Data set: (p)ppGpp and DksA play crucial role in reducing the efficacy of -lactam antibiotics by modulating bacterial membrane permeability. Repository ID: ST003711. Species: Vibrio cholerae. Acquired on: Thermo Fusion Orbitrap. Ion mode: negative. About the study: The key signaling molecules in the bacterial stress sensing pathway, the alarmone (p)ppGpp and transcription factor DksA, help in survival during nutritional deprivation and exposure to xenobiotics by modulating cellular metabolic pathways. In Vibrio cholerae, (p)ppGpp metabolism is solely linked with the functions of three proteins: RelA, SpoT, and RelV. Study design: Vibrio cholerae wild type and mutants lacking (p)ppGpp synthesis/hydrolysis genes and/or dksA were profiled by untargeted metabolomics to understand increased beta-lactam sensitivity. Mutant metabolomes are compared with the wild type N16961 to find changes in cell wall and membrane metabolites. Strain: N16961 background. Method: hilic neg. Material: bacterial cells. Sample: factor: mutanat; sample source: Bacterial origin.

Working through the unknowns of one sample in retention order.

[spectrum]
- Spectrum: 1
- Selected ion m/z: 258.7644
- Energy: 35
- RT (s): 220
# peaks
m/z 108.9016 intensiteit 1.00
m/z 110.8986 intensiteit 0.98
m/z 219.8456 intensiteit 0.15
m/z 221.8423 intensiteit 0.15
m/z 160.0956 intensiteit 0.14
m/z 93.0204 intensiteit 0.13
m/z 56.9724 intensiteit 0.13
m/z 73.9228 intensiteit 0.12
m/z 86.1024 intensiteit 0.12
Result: Reads as inorganic or metal-containing ion.

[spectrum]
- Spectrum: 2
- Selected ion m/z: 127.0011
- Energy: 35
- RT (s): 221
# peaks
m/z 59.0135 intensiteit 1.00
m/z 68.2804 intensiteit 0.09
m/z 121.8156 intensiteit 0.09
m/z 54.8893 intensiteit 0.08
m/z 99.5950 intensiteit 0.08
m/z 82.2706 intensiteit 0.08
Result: Tentatively Glyceric acid, O=C(O)C(O)CO (C3H6O4, [M+Na-2H]-). This ion alone may not settle the call.
Fragment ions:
59.0135 C2H3O2- (loss of CHNaO2)

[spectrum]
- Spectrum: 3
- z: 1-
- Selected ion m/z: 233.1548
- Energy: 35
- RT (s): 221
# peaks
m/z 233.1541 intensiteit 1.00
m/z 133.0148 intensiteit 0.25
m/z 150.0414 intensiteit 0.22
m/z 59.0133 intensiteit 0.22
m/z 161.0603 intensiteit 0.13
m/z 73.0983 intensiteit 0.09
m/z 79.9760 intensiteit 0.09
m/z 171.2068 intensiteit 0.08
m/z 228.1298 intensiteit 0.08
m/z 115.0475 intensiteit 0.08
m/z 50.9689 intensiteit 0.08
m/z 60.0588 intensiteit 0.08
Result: Ion formula C15H21O2-; adduct and structure open. A better scan would help confirm this.

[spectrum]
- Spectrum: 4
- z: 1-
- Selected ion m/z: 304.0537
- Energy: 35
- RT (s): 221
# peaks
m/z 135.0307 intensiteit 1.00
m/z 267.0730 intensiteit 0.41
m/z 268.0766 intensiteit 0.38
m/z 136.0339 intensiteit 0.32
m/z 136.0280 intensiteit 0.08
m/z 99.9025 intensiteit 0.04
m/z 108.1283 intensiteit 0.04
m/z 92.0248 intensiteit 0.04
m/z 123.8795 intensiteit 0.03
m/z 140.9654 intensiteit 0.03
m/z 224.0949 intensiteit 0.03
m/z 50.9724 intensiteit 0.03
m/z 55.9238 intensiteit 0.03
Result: Ion C10H12ClN4O5-, likely [M-H]- of C10H13ClN4O5; structure open. What was isolated is the M+1 isotope of that ion.

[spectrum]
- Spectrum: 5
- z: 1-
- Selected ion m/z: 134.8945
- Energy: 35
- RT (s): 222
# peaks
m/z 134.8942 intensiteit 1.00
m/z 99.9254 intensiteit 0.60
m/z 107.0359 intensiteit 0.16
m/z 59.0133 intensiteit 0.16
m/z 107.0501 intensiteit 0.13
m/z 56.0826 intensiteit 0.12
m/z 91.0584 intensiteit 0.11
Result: No confident formula. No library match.

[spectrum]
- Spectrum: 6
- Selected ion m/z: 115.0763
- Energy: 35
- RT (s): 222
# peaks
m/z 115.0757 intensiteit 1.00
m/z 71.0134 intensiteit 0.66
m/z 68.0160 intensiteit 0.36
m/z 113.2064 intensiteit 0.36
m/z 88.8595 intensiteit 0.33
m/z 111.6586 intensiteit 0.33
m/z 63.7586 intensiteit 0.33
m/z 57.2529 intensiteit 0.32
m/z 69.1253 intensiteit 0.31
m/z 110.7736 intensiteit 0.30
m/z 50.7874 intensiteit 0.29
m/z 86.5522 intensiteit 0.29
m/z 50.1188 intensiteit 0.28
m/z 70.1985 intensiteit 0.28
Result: Ion formula C6H11O2-; adduct and structure open. A better scan would help confirm this. Much of the strong signal is not assigned to this ion.

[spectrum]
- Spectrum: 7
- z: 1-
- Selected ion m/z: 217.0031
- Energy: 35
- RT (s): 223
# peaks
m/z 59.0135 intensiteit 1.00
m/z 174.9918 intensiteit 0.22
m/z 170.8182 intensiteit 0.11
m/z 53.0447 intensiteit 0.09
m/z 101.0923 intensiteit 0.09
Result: Mass differences fit C2H2O to 174.9918. No confident formula. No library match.

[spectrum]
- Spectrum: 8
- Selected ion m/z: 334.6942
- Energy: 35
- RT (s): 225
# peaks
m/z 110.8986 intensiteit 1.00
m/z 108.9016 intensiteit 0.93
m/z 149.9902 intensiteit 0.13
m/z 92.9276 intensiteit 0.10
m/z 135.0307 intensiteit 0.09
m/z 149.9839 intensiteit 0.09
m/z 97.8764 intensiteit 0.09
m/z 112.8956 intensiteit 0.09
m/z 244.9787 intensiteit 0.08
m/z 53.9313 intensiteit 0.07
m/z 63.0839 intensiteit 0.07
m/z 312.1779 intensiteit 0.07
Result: Reads as inorganic or metal-containing ion.

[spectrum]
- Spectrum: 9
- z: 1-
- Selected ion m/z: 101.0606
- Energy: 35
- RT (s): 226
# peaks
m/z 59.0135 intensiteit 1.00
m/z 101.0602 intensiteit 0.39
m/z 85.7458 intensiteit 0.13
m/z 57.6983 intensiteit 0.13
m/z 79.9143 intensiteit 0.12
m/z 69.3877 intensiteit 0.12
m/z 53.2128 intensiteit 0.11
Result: Ion C5H9O2-, likely [M-H]- of C5H10O2; structure open. A better scan would help confirm this.
Fragment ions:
101.0602 C5H9O2- precursor
59.0135 C2H3O2- (loss of C3H6)

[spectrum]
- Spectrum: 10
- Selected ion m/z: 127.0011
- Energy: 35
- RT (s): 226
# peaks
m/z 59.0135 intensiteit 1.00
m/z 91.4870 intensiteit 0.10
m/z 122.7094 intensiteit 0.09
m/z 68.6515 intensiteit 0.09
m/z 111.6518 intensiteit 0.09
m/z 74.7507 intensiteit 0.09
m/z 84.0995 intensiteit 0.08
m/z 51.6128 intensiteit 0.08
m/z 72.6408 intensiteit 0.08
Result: Best ion formula, uncertain: C3H4NaO4-. This ion alone may not settle the call.
Fragment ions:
59.0135 C2H3O2- (loss of CHNaO2)

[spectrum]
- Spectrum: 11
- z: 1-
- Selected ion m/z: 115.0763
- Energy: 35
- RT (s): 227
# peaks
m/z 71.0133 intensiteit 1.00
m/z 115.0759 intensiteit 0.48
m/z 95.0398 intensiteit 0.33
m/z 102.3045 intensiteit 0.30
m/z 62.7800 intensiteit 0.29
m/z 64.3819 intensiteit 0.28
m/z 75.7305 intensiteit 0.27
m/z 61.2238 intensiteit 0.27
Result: Ion formula C6H11O2-; adduct and structure open. A better scan would help confirm this. Much of the strong signal is not assigned to this ion.

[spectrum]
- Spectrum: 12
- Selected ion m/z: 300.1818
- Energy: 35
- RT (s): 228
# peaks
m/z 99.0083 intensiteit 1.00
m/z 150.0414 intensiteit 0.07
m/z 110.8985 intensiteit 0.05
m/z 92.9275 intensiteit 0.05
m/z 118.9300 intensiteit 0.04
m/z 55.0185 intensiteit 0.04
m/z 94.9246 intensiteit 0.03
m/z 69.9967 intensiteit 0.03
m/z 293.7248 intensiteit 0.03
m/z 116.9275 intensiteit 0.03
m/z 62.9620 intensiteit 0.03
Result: Best ion formula, uncertain: C15H26NO5-. A better scan would help confirm this.
Fragment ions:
99.0083 C4H3O3-
55.0185 C3H3O-

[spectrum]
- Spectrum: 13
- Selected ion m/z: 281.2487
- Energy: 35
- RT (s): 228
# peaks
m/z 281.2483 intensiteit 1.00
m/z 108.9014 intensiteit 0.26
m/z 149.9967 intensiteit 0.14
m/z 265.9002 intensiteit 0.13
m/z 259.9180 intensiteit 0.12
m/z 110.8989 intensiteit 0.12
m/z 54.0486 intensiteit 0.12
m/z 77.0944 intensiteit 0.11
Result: Best ion formula, uncertain: C18H33O2-.

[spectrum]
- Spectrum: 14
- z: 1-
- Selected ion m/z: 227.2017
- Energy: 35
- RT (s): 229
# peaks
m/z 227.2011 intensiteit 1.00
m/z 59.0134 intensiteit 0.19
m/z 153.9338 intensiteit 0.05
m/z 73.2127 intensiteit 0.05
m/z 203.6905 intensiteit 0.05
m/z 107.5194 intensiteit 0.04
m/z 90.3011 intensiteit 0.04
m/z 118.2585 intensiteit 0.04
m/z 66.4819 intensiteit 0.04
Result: Ion formula C14H27O2-; adduct and structure open. A better scan would help confirm this.

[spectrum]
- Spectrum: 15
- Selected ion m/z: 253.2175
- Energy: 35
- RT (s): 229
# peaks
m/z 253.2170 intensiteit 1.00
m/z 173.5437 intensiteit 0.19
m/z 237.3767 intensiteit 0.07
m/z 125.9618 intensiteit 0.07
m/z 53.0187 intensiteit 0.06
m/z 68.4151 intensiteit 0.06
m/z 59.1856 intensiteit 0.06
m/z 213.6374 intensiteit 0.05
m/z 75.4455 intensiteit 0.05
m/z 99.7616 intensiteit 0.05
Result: Best ion formula, uncertain: C16H29O2-. A better scan would help confirm this.

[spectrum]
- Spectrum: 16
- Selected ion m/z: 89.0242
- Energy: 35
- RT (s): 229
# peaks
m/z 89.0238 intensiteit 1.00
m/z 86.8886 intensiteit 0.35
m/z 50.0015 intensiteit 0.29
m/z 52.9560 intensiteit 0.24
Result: Best ion formula, uncertain: C3H5O3-. Possibly formed in the source.

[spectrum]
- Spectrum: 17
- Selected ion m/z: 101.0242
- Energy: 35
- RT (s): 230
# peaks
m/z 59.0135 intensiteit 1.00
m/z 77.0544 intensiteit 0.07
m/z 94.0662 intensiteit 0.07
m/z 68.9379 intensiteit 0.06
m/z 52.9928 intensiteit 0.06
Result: Best ion formula, uncertain: C4H5O3-. The spectrum may be mixed.
Fragment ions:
59.0135 C2H3O2- (loss of C2H2O)
Ranked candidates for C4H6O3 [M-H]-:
Acetic anhydride, CC(=O)OC(C)=O 0.25
none of these 0.75

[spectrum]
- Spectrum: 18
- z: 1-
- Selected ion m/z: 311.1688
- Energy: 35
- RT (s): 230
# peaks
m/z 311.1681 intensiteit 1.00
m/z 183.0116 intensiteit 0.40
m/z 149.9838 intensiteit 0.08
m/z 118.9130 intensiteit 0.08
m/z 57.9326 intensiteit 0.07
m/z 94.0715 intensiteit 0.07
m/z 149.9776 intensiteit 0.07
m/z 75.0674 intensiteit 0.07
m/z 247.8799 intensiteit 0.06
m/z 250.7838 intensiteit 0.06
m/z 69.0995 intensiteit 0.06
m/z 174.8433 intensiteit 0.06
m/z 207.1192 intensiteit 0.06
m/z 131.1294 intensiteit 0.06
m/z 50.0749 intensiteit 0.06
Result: Ion formula C17H27O3S-; adduct and structure open. A better scan would help confirm this.

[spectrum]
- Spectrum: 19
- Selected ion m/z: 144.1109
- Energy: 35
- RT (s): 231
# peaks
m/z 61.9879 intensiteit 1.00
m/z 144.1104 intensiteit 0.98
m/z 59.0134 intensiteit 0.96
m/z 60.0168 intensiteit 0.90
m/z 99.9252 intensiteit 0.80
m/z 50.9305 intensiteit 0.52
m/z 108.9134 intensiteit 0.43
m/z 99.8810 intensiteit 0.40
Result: Best ion formula, uncertain: C8H15O2-. What was isolated is the M+1 isotope of that ion.

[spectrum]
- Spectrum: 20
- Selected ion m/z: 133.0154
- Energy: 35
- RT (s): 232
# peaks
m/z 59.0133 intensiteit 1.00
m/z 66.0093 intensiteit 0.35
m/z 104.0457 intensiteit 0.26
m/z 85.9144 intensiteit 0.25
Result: Ion formula C5HN4O-; adduct and structure open. A better scan would help confirm this. The spectrum may be mixed.

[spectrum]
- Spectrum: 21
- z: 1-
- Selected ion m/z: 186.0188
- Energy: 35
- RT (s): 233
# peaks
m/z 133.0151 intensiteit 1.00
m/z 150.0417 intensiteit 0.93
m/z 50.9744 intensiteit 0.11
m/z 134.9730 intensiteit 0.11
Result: Ion C5H5ClN5O-, likely [M-H]- of C5H6ClN5O; structure open.
Fragment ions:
150.0417 C5H4N5O- (loss of HCl)

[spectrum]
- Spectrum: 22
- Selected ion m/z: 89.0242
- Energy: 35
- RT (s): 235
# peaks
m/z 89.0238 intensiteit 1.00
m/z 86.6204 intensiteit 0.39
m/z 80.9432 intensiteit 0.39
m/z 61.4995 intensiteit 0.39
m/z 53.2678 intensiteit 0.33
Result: Ion formula C3H5O3-; adduct and structure open. Possibly formed in the source. Much of the strong signal is not assigned to this ion.

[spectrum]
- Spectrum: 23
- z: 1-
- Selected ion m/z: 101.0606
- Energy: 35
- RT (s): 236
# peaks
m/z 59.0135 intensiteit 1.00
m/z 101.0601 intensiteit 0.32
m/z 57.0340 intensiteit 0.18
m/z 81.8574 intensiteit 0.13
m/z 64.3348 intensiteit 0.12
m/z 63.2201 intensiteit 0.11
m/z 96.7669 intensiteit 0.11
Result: Ion C5H9O2-, likely [M-H]- of C5H10O2; structure open.
Fragment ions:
101.0601 C5H9O2- precursor
59.0135 C2H3O2- (loss of C3H6)
57.0340 C3H5O- (loss of C2H4O)
Ranked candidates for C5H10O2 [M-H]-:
Propyl acetate, CCCOC(C)=O 0.18
Isopropyl acetate, CC(=O)OC(C)C 0.11
Methyl isobutyrate, COC(=O)C(C)C 0.05
isovalerate, CC(C)CC(=O)O 0.05
pent-4-ene-2,2-diol, C=CCC(C)(O)O 0.04
none of these 0.57

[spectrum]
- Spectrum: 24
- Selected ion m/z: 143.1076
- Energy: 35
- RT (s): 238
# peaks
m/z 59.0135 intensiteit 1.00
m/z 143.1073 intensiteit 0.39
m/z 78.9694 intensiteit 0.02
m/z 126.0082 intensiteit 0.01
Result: Ion C8H15O2-, likely [M-H]- of C8H16O2; structure open.
Fragment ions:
143.1073 C8H15O2- precursor
59.0135 C2H3O2- (loss of C6H12)
Ranked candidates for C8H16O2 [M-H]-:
Hexyl acetate, CCCCCCOC(C)=O 0.25
none of these 0.75

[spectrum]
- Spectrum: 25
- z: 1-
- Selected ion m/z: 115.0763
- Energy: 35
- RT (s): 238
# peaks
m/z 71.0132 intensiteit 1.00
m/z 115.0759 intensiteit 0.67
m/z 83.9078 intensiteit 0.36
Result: Ion formula C6H11O2-; adduct and structure open. A better scan would help confirm this.
Fragment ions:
115.0759 C6H11O2- precursor
71.0132 C3H3O2- (loss of C3H8)
